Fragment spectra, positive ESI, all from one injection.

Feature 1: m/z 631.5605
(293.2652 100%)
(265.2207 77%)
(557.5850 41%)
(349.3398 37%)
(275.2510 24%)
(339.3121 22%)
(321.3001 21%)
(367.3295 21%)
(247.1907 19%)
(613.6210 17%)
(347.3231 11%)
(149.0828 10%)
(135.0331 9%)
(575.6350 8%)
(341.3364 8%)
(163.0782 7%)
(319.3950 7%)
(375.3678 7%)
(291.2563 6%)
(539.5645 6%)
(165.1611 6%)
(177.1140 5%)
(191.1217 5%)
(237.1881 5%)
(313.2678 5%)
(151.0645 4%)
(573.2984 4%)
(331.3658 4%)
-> Tentative composition C41H75O4+. This scan alone may not settle the call. RT = 72.1 min

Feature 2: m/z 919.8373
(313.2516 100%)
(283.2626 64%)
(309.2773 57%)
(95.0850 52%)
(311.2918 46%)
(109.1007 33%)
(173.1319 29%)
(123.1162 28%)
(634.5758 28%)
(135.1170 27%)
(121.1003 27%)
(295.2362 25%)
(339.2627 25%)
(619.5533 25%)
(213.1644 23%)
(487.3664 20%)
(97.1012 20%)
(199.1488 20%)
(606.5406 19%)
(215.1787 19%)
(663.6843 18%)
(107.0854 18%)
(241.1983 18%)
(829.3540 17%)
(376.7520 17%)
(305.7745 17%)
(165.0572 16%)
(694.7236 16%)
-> Tentative composition C57H111N2O6+. Another ion of the same compound would help confirm this. RT = 71.9 min

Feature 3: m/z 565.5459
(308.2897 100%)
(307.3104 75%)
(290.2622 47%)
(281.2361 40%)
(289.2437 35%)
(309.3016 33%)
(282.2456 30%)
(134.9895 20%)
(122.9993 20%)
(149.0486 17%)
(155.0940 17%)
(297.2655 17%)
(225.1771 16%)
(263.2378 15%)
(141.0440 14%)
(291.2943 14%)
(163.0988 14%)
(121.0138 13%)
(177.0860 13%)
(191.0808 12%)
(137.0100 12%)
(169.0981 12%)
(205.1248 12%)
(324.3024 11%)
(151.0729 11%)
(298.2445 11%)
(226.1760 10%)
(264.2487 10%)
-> Low-mass fragments fit 141.0440 C9H5N2+. No formula scored well. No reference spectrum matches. RT = 72.4 min

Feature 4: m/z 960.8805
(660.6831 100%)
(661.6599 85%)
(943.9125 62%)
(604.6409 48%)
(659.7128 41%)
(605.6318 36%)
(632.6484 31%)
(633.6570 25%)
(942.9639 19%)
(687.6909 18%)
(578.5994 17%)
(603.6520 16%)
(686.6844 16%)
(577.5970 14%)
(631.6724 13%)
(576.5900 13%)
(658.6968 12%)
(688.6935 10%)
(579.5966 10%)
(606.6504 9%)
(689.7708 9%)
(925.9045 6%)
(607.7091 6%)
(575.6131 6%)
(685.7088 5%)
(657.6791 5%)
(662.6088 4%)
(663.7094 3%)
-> Tentative composition C61H116NO6+. What was isolated is the M+2 isotope of that ion. RT = 72.6 min

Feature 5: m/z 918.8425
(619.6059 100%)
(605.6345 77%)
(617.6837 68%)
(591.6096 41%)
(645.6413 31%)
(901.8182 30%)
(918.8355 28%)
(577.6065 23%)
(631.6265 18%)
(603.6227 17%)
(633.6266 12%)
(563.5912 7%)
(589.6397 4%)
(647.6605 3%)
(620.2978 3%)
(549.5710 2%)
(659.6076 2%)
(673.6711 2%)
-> Neutral losses: NH3 to 901.8182. The ion is C58H112NO6+. This scan alone may not settle the call. RT = 72.3 min

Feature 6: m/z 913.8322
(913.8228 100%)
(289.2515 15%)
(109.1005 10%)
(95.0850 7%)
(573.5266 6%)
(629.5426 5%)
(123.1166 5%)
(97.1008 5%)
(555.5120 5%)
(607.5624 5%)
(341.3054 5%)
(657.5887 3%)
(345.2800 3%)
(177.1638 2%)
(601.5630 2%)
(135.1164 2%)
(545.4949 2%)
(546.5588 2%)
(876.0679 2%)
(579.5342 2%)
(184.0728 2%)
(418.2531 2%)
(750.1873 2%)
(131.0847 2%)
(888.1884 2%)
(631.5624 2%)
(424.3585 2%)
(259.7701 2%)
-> Low-mass fragments fit 123.1166 C9H15+, 109.1005 C8H13+, 95.0850 C7H11+. No formula scored well. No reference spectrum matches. RT = 72.2 min

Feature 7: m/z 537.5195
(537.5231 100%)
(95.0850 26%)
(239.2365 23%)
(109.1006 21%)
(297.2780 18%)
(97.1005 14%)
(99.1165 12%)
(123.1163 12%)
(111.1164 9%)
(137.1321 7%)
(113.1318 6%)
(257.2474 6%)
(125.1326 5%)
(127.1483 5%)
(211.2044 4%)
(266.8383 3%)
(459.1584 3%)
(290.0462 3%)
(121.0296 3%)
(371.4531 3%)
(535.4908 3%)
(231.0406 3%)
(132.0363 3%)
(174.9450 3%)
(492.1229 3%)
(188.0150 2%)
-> Low-mass fragments fit 109.1006 C8H13+, 97.1005 C7H13+, 95.0850 C7H11+. Formula candidates: C35H69O3+ (score 0.68, explains 81%). If right, neutral C35H68O3, [M+H]+. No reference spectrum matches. RT = 72.5 min

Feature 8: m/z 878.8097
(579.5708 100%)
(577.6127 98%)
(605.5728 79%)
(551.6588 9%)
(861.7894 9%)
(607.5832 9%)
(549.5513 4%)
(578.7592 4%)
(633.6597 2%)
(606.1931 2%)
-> Tentative composition C55H108NO6+. RT = 72.2 min

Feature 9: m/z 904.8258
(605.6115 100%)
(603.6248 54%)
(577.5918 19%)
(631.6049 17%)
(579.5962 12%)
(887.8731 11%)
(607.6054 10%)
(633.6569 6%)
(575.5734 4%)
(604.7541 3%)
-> The ion is C57H110NO6+. This scan alone may not settle the call. RT = 72.3 min

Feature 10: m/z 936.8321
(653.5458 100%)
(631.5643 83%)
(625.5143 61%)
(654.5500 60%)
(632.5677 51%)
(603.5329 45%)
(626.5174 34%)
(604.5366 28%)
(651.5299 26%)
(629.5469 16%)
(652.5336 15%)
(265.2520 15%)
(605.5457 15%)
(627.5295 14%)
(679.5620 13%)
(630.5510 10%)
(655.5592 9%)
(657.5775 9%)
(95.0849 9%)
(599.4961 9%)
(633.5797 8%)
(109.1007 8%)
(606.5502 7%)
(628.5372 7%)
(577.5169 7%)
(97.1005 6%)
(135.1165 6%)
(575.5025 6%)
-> Tentative composition C61H110NO5+. RT = 72.1 min

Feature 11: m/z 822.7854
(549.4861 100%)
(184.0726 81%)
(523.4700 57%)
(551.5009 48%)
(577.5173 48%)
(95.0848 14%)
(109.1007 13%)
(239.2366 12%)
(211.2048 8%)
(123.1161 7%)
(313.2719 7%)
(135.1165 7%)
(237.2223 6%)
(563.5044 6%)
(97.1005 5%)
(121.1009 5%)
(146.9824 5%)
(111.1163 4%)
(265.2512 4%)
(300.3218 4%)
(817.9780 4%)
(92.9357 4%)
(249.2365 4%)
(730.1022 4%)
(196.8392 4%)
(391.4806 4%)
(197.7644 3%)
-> Low-mass fragments fit 123.1161 C9H15+, 109.1007 C8H13+, 95.0848 C7H11+. No formula scored well. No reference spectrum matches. RT = 72.1 min

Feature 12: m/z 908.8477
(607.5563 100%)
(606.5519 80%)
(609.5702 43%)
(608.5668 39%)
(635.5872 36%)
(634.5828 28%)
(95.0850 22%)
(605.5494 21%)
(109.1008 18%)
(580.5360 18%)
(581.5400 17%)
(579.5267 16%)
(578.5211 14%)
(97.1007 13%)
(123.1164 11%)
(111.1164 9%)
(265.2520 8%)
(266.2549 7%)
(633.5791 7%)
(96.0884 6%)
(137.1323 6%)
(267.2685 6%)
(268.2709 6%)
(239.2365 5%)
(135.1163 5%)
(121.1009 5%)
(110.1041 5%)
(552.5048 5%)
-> The ion is C57H112NO6+. What was isolated is the M+2 isotope of that ion. RT = 72.6 min

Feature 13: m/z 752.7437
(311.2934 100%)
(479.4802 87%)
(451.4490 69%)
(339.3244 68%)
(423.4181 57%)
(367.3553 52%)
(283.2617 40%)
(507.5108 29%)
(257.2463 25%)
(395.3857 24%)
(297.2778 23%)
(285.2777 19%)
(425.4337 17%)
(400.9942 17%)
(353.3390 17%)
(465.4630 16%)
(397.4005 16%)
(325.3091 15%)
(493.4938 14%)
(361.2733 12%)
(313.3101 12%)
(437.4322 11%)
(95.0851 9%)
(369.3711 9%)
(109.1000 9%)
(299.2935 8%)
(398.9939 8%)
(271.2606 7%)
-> Tentative composition C48H98NO4+. RT = 72.6 min

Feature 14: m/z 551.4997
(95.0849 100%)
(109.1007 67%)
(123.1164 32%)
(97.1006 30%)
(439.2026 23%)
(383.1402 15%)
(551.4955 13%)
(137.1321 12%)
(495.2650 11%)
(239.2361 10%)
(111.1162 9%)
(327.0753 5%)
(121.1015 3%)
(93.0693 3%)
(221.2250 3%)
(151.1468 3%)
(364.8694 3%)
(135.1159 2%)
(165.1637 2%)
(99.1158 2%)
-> The ion is C35H67O4+. Class: Glycerolipids. RT = 72.2 min

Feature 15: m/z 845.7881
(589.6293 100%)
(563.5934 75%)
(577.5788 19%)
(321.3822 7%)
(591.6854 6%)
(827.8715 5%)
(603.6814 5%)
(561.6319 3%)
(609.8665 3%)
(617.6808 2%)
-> Tentative composition C55H105O5+. This scan alone may not settle the call. RT = 72.5 min

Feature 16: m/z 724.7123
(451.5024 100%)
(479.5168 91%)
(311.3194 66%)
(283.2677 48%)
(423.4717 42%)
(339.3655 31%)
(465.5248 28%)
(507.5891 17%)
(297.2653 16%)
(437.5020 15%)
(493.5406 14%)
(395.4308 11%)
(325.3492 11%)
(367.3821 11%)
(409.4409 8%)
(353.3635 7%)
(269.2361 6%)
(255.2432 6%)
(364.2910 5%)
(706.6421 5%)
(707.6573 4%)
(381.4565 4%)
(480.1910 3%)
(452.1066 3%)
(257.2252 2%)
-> Tentative composition C46H94NO4+. RT = 71.9 min

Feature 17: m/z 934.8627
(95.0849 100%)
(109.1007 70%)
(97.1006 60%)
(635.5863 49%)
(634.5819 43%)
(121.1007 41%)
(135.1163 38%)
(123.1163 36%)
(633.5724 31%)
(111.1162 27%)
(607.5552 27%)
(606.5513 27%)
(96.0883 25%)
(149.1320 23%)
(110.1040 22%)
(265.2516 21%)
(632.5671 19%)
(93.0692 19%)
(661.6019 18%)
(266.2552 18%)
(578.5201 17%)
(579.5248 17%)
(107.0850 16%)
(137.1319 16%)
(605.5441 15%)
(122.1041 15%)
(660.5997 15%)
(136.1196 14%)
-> Tentative composition C59H114NO6+. RT = 72.6 min

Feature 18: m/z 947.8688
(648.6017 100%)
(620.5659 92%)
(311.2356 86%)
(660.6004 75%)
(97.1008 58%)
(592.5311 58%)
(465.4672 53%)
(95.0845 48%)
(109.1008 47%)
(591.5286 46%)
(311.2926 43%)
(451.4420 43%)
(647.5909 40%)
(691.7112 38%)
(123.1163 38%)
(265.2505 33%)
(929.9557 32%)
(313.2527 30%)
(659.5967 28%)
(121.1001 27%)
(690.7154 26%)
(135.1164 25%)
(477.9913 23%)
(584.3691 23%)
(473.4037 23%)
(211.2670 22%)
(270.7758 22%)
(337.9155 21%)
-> Low-mass fragments fit 123.1163 C9H15+, 109.1008 C8H13+, 97.1008 C7H13+. No formula scored well. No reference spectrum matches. RT = 72.6 min

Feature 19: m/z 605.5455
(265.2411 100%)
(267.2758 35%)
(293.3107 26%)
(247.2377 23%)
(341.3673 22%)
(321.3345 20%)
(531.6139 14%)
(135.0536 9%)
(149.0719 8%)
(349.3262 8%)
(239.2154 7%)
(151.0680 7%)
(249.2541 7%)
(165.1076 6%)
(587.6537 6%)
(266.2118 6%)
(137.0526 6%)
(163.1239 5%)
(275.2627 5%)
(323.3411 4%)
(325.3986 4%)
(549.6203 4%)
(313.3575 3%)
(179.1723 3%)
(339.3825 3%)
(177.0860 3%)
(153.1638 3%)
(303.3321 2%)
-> Tentative composition C39H73O4+. This scan alone may not settle the call. RT = 72.6 min

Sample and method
Species: Homo sapiens
Instrument: LTQ Orbitrap Velos
Time: 7 hours
Method: lipidomics, positive mode
Material: Calu-3 2B4 cells
Treatment: MERS-CoV delta4b mutant infection
Project: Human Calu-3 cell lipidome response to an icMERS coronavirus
